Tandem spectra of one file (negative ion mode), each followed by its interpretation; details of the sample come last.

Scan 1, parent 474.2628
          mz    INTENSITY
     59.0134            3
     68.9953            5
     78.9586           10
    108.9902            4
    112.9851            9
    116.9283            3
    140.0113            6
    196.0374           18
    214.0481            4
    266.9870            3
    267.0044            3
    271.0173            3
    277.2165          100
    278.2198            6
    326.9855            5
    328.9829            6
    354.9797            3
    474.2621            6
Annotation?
Likely the lipid LPE 18:3 (C23H42NO7P, [M-H]-). The spectrum may be mixed. Elutes at 577 s. Collision energy 35.
Peak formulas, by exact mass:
- 78.9586: O3P-
- 140.0113: C2H7NO4P-
- 196.0374: C5H11NO5P-
- 214.0481: C5H13NO6P-
- 277.2165: C18H29O2-
- 474.2621: precursor

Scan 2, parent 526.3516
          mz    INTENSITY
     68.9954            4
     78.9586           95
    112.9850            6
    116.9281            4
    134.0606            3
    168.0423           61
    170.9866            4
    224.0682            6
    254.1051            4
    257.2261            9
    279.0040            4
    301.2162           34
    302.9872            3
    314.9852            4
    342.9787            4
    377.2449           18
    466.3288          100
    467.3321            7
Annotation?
Likely the lipid LPC O-16:0 (C24H52NO6P, [M+HCOO]-). The spectrum may be mixed. Elutes at 578 s. Collision energy 35.
Peak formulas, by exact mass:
- 78.9586: O3P-
- 168.0423: C4H11NO4P-
- 224.0682: C7H15NO5P-
- 257.2261: C19H29-
- 377.2449: C19H38O5P-
- 466.3288: C23H49NO6P-

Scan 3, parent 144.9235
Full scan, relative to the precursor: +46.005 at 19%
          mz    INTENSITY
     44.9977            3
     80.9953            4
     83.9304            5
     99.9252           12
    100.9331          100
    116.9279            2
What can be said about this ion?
Likely inorganic or metal-containing ion. Elutes at 578 s. Collision energy 35.

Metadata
Sample origin: Homo sapiens
Acquired on: Thermo Orbitrap Fusion Lumos Tribrid
Material: bone marrow serum
Method: reversed-phase negative
Time: day 28 after CAR T infusion
Clinical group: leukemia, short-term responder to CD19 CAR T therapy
Treatment: CD19 CAR T cell therapy
Run details: sample source: Bone marrow serum
Data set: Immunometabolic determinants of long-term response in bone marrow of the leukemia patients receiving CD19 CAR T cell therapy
